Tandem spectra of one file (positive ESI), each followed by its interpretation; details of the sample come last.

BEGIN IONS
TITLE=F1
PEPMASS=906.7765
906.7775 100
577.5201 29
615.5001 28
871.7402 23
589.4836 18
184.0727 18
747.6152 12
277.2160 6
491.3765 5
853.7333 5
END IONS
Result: Mass differences fit H2O + NH3 to 871.7402. Formula: undetermined. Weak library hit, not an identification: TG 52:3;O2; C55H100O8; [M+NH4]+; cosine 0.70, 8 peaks. tR 8.8 min.

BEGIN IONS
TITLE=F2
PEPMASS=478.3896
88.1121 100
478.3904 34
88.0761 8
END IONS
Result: Tentative composition C29H52NO4+. (p = 0.87). tR 8.9 min.

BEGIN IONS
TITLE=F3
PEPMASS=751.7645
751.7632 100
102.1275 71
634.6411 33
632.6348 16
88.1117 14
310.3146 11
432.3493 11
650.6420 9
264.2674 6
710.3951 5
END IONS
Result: Low-mass fragments fit 102.1275 C6H16N+, 88.1117 C5H14N+. Formula candidates: C48H99N2O3+ 0.19. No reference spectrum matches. tR 8.9 min.

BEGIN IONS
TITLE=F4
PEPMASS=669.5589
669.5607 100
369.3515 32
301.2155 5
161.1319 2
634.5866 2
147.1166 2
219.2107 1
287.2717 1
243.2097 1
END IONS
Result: [M+H]+ of C47H72O2; a weak lead is CC(C=CC1=C(C)CCCC1(C)C)=CC=CC(C)=CC(=O)OC1CCC2(C)C(=CCC3C2CCC2(C)C(C(C)CCCC(C)C)CCC32)C1 or something close to it. (p = 0.50). tR 9.0 min.
Ranked candidates for C47H72O2 [M+H]+: CC(C=CC1=C(C)CCCC1(C)C)=CC=CC(C)=CC(=O)OC1CCC2(C)C(=CCC3C2CCC2(C)C(C(C)CCCC(C)C)CCC32)C1, p=26%; CC(C=CC1=C(C)CCCC1(C)C)=CC=CC(C)=CC(=O)OC1CCC2(C)C(=CCC3C4CC(C(C)CCCC(C)C)CC4(C)CCC32)C1, p=11%; none of these, p=63%

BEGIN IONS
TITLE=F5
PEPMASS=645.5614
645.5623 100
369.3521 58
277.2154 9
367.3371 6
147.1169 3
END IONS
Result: Tentatively the lipid CE 18:4 (C45H72O2, [M+H]+). (p = 0.59). tR 9.1 min.

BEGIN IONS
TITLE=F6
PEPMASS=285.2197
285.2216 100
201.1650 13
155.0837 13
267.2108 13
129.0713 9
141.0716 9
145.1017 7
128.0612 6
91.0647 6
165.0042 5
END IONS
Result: Tentative composition C20H29O+. A better scan would help confirm this. tR 9.1 min.

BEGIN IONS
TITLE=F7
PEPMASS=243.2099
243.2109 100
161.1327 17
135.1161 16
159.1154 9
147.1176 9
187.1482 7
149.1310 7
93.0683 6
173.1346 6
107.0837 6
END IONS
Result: Tentative composition C18H27+. A better scan would help confirm this. (p = 0.87). tR 9.3 min.

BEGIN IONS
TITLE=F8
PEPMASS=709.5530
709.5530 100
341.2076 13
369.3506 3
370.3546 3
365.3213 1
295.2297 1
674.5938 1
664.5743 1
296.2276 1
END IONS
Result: Likely formula C47H74O3 ([M+Na]+, ion C47H74NaO3+). Likely class: Steroids and steroid derivatives. A better scan would help confirm this. (p = 0.79). tR 9.4 min.

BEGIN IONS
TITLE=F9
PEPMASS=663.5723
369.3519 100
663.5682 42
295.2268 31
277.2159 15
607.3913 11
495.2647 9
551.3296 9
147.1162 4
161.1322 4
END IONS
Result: Likely formula C45H74O3 ([M+H]+, ion C45H75O3+). (p = 0.98). tR 9.4 min.
Ranked candidates for C45H74O3 [M+H]+: CCCCCc1oc(CCCCCCC(=O)OC2CCC3(C)C(=CCC4C3CCC3(C)C(C(C)CCCC(C)C)CCC43)C2)c(C)c1C, p=14%; none of these, p=86%

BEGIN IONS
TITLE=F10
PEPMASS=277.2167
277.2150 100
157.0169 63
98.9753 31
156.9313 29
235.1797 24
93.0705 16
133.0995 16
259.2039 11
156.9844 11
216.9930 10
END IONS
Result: Tentative composition C18H29O2+. Much of the strong signal is not assigned to this ion. tR 9.5 min.

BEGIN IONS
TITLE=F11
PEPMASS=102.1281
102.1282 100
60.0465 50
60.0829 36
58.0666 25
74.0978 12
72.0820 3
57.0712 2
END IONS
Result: Tentative composition C6H16N+. tR 9.6 min.

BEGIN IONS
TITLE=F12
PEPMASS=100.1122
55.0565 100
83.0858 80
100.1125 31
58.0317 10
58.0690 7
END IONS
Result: Mass differences fit NH3 to 83.0858. Tentative composition C6H14N+. This spectrum alone may not be enough to confirm it. tR 9.6 min.

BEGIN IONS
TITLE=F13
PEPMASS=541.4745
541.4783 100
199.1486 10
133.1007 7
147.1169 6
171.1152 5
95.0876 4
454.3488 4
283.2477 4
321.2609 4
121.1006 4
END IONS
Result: Low-mass fragments fit 147.1169 C11H15+, 133.1007 C10H13+, 121.1006 C9H13+. Formula candidates: C35H61N2O2+ 0.41. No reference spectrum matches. tR 9.6 min.

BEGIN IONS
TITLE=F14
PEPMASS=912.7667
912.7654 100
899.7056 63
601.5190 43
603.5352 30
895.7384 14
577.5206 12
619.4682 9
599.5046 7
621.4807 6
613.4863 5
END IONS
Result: Mass differences fit NH3 to 895.7384. Tentative composition C57H102NO7+. (p = 0.73). tR 9.9 min.

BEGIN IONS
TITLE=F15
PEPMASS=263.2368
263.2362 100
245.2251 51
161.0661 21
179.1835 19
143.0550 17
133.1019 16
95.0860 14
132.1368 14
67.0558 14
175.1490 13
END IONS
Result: Mass differences fit H2O to 245.2251. Ion formula C18H31O+; adduct and structure open. tR 9.9 min.

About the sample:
Preparation in this study: Serum lipid extraction.
Method: LC-QTOF positive mode
Run type: pooled QC
Project: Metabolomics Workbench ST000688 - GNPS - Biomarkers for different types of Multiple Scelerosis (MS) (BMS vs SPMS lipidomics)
Tags: Metabolomics Workbench, ST000688, MS analysis
MassIVE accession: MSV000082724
